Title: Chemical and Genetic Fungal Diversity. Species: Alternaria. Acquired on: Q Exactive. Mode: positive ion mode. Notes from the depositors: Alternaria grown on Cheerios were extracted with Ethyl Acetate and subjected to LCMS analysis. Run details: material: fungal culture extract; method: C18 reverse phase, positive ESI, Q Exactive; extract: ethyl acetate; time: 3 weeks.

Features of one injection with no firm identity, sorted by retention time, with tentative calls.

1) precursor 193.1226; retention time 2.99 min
strong (>30%): 135.081 [C9H11O+ loss of C3H6O] 151.039 193.122 [precursor]
medium (5-30%): 69.070 [C5H9+] 79.054 [C6H7+] 83.049 [C5H7O+] 93.070 [C7H9+] 95.049 [C6H7O+ loss of C6H10O] 97.065 [C6H9O+ loss of C6H8O] 105.070 [C8H9+ loss of C4H8O2] 109.065 [C7H9O+ loss of C5H8O] 133.065 [C9H9O+ loss of C3H8O] 133.101 [C10H13+ loss of C2H4O2] 135.044 [C8H7O2+ loss of C4H10] 147.044 147.081 [C10H11O+ loss of C2H6O] 150.044 162.055 165.055 174.055 175.075 175.112 [C12H15O+ loss of H2O]
ID: Likely formula C12H16O2 ([M+H]+, ion C12H17O2+).

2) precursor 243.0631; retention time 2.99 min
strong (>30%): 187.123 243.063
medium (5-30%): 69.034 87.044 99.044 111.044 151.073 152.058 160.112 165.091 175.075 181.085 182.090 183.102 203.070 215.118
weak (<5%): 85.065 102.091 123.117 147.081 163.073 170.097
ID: The ion is C12H12NaO4+. Another ion of the same compound would help confirm this.

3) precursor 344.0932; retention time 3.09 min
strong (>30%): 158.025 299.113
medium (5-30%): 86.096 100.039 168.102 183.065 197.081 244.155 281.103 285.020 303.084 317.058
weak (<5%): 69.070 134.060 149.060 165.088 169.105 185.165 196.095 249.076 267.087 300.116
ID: Fragments with one fitting formula: 168.102 C9H14NO2+, 100.039 C4H6NO2+, 86.096 C5H12N+.
